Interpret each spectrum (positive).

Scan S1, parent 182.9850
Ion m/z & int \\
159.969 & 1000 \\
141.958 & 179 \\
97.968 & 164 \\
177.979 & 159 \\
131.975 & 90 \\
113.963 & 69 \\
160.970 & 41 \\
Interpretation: Reads as inorganic or metal-containing ion. Estimated probability 0.80. Elutes at 10.0 min.

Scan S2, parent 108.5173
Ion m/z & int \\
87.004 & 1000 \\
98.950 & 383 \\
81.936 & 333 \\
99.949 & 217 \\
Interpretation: Reads as inorganic or metal-containing ion. This scan alone may not settle the call. Estimated probability 0.75. Elutes at 10.0 min.

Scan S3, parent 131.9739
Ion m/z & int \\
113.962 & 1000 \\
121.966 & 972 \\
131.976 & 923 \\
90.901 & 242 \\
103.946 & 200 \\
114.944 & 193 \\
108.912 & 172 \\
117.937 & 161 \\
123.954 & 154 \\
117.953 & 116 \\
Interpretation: Reads as inorganic or metal-containing ion. Estimated probability 0.80. Elutes at 10.0 min.

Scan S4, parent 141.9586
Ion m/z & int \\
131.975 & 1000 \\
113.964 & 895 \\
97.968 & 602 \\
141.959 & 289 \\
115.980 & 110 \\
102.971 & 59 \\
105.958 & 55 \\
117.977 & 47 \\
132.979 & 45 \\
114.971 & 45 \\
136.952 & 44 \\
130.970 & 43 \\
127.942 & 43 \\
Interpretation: Reads as inorganic or metal-containing ion. Estimated probability 0.80. Elutes at 10.0 min.

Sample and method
Species: Homo sapiens
Acquired on: maXis
Preparation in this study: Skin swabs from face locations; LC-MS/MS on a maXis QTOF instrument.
Sample: material: facial skin swab; time: day 14, 0 hours after use; treatment: Colgate facial cleanser
Project: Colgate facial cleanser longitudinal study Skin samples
